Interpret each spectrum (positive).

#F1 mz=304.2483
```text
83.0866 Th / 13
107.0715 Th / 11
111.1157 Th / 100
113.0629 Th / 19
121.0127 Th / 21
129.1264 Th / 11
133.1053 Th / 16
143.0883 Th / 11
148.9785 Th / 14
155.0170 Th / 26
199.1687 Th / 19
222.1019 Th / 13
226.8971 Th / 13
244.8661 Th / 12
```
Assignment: Best ion formula, uncertain: C16H34NO4+. Some main peaks are unassigned, so the spectrum may be mixed. Eluted at 1.8 min.

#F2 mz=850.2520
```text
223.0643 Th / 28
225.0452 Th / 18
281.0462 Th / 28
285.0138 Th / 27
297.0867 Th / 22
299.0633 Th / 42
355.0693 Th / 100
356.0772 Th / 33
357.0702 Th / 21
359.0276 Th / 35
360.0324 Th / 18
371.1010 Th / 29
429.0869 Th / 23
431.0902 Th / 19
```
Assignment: Likely siloxane background ion. A better scan would help confirm this. Confidence 0.93. Eluted at 10.5 min.

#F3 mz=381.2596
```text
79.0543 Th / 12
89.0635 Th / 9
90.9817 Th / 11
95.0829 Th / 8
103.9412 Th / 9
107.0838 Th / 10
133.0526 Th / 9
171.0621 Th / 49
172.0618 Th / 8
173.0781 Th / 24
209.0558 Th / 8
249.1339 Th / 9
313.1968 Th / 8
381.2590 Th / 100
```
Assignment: Mass differences fit C5H8 to 313.1968. Low-mass fragments fit 79.0543 C6H7+. Formula: undetermined. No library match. Eluted at 5.8 min.

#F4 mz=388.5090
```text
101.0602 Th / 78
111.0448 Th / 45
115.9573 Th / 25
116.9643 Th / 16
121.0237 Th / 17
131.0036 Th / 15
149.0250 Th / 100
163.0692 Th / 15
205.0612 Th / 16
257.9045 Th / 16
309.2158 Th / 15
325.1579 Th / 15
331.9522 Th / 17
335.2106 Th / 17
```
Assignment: Low-mass fragments fit 111.0448 C6H7O2+, 101.0602 C5H9O2+. Formula: undetermined. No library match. Eluted at 3.9 min.

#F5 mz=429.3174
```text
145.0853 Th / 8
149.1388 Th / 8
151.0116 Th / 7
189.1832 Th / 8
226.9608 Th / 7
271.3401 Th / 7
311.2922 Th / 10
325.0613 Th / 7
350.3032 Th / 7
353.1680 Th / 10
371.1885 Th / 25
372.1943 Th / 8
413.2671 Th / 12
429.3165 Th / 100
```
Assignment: Low-mass fragments fit 149.1388 C5H17N4O+. Formula: undetermined. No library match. Eluted at 7.4 min.

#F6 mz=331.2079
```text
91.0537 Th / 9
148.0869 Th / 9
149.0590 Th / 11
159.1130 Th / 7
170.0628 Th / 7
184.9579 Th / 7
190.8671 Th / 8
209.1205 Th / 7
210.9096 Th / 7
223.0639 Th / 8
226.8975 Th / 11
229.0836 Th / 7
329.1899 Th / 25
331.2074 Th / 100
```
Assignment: Low-mass fragments fit 91.0537 C7H7+. Formula: undetermined. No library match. Eluted at 3.7 min.

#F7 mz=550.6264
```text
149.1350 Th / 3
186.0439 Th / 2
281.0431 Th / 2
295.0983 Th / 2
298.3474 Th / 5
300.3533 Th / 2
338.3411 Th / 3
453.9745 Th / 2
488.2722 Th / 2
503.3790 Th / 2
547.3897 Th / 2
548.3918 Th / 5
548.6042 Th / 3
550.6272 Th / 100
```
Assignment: Best ion formula, uncertain: C38H80N+. Eluted at 9.8 min.

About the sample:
Acquired on: maXis
Preparation in this study: 137 standards mixed equimolar at 10 uM, diluted 1:10 to 100 pM, injected in triplicate with washes; Bruker maXis, positive mode.
Run type: standard
Dose: 100pM
Method: maXis, positive mode
Material: 137 standards mixture
Data set: 137 Standards maXis No Background Positive
